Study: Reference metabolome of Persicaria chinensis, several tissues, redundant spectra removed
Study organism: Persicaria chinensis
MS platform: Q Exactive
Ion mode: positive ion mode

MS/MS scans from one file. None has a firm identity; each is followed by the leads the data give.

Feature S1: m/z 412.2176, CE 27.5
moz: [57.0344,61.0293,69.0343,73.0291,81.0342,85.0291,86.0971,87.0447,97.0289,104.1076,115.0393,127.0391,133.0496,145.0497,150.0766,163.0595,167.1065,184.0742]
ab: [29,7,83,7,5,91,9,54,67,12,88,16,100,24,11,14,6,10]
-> Fragment formulas: 133.0496 C5H9O4+, 115.0393 C5H7O3+, 85.0291 C4H5O2+. [M+NH4]+ of C17H30O10; a weak lead is CC(C)=CCCOC1OC(COC2OCC(O)(CO)C2O)C(O)C(O)C1O or something close to it. Class: Fatty Acyls. (p = 0.52)

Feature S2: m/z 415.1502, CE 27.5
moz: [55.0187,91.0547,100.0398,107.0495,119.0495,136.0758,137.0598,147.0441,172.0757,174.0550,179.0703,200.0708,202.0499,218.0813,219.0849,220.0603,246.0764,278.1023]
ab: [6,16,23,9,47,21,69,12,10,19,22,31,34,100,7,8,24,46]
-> Fragments: 278.1023 C14H16NO5+, 218.0813 C12H12NO3+, 202.0499 C11H8NO3+, 200.0708 C12H10NO2+, 137.0598 C8H9O2+, 119.0495 C8H7O+. Ion formula probably C21H23N2O7+. (p = 0.59)

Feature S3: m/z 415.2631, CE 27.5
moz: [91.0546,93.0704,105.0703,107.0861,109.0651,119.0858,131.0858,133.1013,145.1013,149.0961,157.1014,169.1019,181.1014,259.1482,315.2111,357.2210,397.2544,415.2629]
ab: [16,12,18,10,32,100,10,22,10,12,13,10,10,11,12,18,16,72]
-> Tentative formulas, best first: C29H35O2+, score 0.87; C21H39N2O4S+, score 0.13. Under C29H35O2+: main product ions: 133.1013 C10H13+, 119.0858 C9H11+, 109.0651 C7H9O+.
